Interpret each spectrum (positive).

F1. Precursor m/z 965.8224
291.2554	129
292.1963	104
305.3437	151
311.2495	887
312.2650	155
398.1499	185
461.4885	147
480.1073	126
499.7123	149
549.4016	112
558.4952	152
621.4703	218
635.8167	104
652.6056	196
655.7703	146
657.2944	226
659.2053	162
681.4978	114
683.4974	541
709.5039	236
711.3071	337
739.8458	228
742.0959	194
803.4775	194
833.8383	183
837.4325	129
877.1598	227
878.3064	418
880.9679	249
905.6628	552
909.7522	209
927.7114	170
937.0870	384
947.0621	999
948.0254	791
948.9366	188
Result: Tentative composition C61H109N2O6+. Another ion of the same compound would help confirm this. tR 71.1 min.

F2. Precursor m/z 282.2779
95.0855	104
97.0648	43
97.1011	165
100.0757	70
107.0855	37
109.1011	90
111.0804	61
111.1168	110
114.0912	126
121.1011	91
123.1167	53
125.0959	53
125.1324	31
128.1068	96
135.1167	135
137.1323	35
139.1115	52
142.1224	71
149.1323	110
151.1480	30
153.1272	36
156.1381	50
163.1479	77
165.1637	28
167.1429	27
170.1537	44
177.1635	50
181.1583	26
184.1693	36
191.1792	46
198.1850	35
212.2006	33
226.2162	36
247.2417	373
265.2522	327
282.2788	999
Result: A weak lead: FA 18:1 amide, C18H35NO, [M+H]+. tR 71.2 min.
Peaks:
  95.0855 C7H11+
  97.0648 C6H9O+
  97.1011 C7H13+
  100.0757 C5H10NO+
  107.0855 C8H11+
  109.1011 C8H13+
  111.0804 C7H11O+
  111.1168 C8H15+
  114.0912 C6H12NO+
  121.1011 C9H13+
  123.1167 C9H15+
  125.0959 C8H13O+
  125.1324 C9H17+
  128.1068 C7H14NO+
  135.1167 C10H15+
  137.1323 C10H17+
  139.1115 C9H15O+
  142.1224 C8H16NO+
  149.1323 C11H17+
  151.1480 C11H19+
  153.1272 C10H17O+
  156.1381 C9H18NO+
  165.1637 C12H21+
  167.1429 C11H19O+
  170.1537 C10H20NO+
  181.1583 C12H21O+
  184.1693 C11H22NO+ (C7H14 lost)
  198.1850 C12H24NO+ (C6H12 lost)
  212.2006 C13H26NO+ (C5H10 lost)
  226.2162 C14H28NO+ (C4H8 lost)
  247.2417 C18H31+ (H2O + NH3 lost)
  265.2522 C18H33O+ (NH3 lost)
  282.2788 precursor

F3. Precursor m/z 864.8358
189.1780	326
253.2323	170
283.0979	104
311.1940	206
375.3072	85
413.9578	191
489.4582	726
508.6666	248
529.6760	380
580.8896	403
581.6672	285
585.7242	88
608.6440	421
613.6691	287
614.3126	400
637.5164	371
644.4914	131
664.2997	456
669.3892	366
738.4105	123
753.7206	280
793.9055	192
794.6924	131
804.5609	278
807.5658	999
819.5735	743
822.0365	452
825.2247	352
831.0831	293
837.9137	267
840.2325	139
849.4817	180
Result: Tentative composition C55H110NO5+. A better scan would help confirm this. tR 71.3 min.

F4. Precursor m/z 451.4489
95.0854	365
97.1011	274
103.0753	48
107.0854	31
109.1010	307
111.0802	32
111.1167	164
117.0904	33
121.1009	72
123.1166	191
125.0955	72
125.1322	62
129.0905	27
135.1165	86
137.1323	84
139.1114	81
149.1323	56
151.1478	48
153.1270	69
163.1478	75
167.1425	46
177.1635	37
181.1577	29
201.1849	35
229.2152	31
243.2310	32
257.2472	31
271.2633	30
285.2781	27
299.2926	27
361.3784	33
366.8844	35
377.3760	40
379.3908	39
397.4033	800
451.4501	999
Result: Tentative composition C30H59O2+. A better scan would help confirm this. tR 71.3 min.
Peaks:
  95.0854 C7H11+
  97.1011 C7H13+
  103.0753 C5H11O2+
  109.1010 C8H13+
  111.0802 C7H11O+
  111.1167 C8H15+
  117.0904 C6H13O2+
  121.1009 C9H13+
  123.1166 C9H15+
  125.0955 C8H13O+
  125.1322 C9H17+
  135.1165 C10H15+
  137.1323 C10H17+
  139.1114 C9H15O+
  149.1323 C11H17+
  151.1478 C11H19+
  153.1270 C10H17O+
  163.1478 C12H19+
  167.1425 C11H19O+
  177.1635 C13H21+
  201.1849 C12H25O2+
  243.2310 C15H31O2+
  377.3760 C26H49O+ (C4H10O lost)
  397.4033 C26H53O2+ (C4H6 lost)
  451.4501 precursor

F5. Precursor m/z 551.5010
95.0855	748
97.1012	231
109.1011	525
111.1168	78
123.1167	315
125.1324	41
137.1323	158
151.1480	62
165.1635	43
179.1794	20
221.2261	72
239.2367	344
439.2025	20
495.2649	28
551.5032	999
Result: The ion is C35H67O4+. Likely class: Glycerolipids. tR 71.4 min.
Peaks:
  95.0855 C7H11+
  97.1012 C7H13+
  109.1011 C8H13+
  111.1168 C8H15+
  123.1167 C9H15+
  125.1324 C9H17+
  137.1323 C10H17+
  151.1480 C11H19+
  165.1635 C12H21+
  221.2261 C16H29+
  239.2367 C16H31O+
  551.5032 precursor

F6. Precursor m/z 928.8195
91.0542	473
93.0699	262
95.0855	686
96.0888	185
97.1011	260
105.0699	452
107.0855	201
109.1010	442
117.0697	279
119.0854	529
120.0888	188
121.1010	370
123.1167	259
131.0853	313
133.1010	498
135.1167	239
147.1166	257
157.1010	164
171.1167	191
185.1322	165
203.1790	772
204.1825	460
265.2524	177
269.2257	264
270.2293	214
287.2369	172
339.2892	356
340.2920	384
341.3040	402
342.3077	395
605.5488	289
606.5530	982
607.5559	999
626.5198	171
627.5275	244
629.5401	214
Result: Tentative composition C59H108NO6+. The selected precursor is its M+2 isotope peak. tR 71.4 min.

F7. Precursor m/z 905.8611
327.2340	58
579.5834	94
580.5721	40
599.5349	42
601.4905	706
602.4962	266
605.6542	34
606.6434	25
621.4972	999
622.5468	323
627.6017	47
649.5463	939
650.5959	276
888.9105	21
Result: Tentative composition C57H113N2O5+. Another ion of the same compound would help confirm this. tR 71.4 min.

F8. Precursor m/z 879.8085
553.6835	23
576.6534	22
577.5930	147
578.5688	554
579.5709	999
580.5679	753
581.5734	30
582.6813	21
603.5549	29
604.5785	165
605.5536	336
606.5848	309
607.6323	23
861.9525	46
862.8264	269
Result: Tentative composition C54H107N2O6+. A better scan would help confirm this. tR 71.5 min.
Peaks:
  577.5930 C39H77O2+
  579.5709 C38H75O3+
  580.5679 C37H74NO3+

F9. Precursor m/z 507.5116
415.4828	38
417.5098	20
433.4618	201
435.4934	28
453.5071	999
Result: Tentative composition C34H67O2+. A better scan would help confirm this. tR 71.5 min.

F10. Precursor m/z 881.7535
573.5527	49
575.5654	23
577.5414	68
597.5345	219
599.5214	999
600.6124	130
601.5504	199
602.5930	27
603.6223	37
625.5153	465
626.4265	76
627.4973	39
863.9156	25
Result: C55H102NaO6+; most likely C55H102O6 as [M+Na]+. No structure assigned. Likely class: Glycerolipids. A better scan would help confirm this. tR 71.6 min.
Peaks:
  599.5214 C36H71O6+
  601.5504 C38H74NaO3+
  625.5153 C39H70NaO4+

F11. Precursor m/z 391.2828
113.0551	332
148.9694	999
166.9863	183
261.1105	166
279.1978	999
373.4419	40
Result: Tentative composition C24H39O4+. A better scan would help confirm this. Much of the strong signal is not assigned to this ion. tR 71.8 min.

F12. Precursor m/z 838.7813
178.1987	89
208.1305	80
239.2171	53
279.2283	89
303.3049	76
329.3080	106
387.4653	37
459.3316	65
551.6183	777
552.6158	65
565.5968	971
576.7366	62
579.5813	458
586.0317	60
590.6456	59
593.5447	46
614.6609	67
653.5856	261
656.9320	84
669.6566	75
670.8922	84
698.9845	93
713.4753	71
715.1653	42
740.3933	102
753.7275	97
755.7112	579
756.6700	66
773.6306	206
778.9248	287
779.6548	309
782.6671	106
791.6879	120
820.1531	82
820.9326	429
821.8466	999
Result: Tentative composition C52H104NO6+. tR 71.8 min.

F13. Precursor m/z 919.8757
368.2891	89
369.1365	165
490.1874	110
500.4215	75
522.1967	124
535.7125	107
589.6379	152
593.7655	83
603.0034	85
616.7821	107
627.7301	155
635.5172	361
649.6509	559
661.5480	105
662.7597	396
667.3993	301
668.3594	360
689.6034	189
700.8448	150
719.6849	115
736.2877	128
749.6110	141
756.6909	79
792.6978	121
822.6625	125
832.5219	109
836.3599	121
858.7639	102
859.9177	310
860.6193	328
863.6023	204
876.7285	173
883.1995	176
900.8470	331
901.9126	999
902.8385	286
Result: Tentative composition C58H115N2O5+. A better scan would help confirm this. tR 71.9 min.

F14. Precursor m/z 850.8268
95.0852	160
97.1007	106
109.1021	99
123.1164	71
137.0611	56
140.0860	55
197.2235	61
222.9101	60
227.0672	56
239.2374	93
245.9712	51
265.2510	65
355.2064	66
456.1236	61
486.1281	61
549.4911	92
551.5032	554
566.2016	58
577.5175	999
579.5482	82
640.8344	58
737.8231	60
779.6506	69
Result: Fragments with one fitting formula: 123.1164 C9H15+, 97.1007 C7H13+, 95.0852 C7H11+. tR 71.9 min.

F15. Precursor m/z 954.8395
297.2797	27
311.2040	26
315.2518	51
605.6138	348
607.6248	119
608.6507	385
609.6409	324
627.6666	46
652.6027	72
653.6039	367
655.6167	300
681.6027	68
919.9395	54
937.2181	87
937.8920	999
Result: The ion is C61H112NO6+. A better scan would help confirm this. tR 71.9 min.

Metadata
Organism or sample type: Mus musculus
Mass spectrometer: LTQ Orbitrap Velos
Strain: C57BL/6J
Method: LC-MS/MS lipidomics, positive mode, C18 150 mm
Treatment: mock (PBS)
Extract: MPLEx chloroform/methanol, lipid phase
Time: 4 days
Material: brain cortex
Dataset: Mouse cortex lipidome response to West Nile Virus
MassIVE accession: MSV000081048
